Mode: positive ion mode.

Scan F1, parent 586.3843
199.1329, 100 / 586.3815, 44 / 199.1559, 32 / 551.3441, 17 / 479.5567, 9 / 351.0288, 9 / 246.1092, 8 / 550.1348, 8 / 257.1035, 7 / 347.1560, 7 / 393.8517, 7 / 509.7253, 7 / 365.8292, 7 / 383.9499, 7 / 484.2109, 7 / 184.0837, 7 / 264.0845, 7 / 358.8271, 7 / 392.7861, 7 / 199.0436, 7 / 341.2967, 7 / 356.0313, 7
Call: Neutral losses: H2O + NH3 to 551.3441. Formula: undetermined. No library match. It comes off at 653 s.

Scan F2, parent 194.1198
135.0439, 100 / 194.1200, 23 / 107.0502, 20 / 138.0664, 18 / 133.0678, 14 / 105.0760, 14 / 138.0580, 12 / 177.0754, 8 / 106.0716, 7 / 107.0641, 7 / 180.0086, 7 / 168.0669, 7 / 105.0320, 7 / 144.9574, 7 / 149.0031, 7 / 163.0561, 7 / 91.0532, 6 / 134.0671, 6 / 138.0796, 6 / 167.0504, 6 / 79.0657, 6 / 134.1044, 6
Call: Tentative composition C11H16NO2+. Estimated probability 0.86. It comes off at 633 s.
Peak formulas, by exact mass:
- 194.1200 C11H16NO2+ (precursor)
- 135.0439 C8H7O2+
- 107.0502 C7H7O+
- 105.0320 C7H5O+
- 91.0532 C7H7+

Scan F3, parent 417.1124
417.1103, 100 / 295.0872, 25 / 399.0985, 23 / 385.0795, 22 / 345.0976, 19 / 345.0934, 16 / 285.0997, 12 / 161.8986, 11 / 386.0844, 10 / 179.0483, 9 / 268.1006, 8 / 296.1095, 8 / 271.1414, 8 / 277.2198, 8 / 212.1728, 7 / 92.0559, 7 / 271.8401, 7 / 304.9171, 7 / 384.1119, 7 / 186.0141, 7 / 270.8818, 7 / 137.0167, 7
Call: Neutral losses: H2O to 399.0985. Formula candidates: C13H26N2O9PS+ 0.11; C16H22N2O9P+ 0.10. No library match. It comes off at 629 s.
